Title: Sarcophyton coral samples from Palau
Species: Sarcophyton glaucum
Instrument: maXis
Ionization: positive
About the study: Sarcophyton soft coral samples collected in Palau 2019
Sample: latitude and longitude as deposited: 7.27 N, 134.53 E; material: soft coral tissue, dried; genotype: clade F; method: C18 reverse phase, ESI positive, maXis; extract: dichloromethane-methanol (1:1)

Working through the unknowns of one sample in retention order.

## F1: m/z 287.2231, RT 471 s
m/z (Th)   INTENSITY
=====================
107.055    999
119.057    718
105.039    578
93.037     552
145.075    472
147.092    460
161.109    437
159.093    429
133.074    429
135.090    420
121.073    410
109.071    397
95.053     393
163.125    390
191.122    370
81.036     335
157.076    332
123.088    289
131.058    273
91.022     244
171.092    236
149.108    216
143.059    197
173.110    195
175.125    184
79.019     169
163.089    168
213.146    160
Fragments with one fitting formula: 171.092 C11H11N2+, 157.076 C10H9N2+.

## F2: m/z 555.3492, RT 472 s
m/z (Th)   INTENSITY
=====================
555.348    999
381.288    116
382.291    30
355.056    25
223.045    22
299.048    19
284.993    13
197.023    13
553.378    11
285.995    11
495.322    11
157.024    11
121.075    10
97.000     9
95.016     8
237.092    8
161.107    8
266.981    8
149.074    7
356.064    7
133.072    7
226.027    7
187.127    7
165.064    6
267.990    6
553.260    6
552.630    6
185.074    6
Fragments with one fitting formula: 161.107 C10H13N2+.

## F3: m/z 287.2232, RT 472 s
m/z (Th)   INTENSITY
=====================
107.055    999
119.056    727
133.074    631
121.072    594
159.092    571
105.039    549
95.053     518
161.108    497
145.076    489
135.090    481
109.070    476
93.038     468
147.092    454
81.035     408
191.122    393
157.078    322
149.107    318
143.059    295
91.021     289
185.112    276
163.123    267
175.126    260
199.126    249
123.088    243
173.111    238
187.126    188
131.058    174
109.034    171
Fragments with one fitting formula: 163.123 C10H15N2+, 149.107 C9H13N2+, 145.076 C9H9N2+.

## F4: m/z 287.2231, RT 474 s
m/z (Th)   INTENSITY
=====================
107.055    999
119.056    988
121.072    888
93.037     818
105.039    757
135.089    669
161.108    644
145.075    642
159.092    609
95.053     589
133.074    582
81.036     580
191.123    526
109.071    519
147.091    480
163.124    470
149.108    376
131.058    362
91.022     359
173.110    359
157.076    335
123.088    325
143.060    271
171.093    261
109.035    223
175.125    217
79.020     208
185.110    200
Fragments with one fitting formula: 157.076 C10H9N2+, 149.108 C9H13N2+.

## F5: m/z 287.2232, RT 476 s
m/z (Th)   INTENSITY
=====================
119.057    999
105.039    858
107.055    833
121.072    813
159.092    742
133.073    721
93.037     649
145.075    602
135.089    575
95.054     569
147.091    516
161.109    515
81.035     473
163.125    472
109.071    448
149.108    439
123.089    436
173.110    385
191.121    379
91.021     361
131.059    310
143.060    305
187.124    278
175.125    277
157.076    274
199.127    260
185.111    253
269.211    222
Precursor loses H2O to 269.211. Fragments with one fitting formula: 157.076 C10H9N2+, 143.060 C9H7N2+.

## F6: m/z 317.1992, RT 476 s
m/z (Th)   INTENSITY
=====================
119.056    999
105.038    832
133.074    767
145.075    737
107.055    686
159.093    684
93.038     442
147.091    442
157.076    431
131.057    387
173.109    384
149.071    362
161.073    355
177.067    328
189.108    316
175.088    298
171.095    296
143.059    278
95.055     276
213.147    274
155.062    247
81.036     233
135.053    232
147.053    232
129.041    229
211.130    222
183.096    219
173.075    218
Fragments with one fitting formula: 157.076 C10H9N2+.

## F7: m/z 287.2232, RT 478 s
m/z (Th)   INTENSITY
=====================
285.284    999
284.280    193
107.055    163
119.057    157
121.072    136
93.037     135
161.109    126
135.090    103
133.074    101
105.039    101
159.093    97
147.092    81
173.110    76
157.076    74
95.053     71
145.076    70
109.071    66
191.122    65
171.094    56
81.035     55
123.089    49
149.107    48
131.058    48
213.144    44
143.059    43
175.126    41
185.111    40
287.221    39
Fragments with one fitting formula: 157.076 C10H9N2+, 145.076 C9H9N2+.

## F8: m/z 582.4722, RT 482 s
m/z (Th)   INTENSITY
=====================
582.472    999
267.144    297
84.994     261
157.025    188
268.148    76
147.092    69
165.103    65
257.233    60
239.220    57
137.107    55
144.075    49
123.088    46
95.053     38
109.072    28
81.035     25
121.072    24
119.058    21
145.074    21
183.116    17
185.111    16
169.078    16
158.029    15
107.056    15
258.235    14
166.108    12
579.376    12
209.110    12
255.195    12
Fragments with one fitting formula: 165.103 C9H13N2O+, 137.107 C8H13N2+.
